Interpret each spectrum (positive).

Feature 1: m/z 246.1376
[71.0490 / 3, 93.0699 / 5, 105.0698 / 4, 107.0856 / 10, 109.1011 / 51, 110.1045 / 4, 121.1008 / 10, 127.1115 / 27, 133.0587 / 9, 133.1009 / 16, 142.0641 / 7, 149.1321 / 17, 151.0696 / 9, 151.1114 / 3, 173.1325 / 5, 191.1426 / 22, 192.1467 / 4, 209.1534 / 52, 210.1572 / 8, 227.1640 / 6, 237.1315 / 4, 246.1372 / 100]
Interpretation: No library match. No formula scored well. Small ions: 173.1325 C13H17+, 121.1008 C9H13+, 109.1011 C8H13+, 107.0856 C8H11+, 93.0699 C7H9+. It comes off at 6.4 min.

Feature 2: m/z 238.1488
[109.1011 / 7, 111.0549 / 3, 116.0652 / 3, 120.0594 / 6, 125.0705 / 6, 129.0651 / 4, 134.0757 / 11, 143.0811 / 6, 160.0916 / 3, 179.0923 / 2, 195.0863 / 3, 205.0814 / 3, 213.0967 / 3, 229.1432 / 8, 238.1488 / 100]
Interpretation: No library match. No formula scored well. It comes off at 6.5 min.

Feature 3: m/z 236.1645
[67.0542 / 6 "C5H7+", 69.0696 / 5 "C5H9+", 82.0652 / 21 "C5H8N+", 109.1012 / 100 "C8H13+", 110.0601 / 38 "C6H8NO+", 110.1045 / 7, 127.1118 / 20 "C8H15O+", 134.0754 / 6, 208.1692 / 45 "C13H22NO+", 209.1727 / 8, 236.1645 / 27 "C14H22NO2+ precursor"]
Interpretation: Likely formula C14H21NO2 ([M+H]+, ion C14H22NO2+). It comes off at 6.5 min.

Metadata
Species: Dictyonella (sponge)
Method: C18 reversed phase, positive ESI, Bruker ImpactII Qq-TOF
Material: frozen sponge tissue
Setting: Solomon Islands
Extract: dichloromethane-methanol (1:1)
Title: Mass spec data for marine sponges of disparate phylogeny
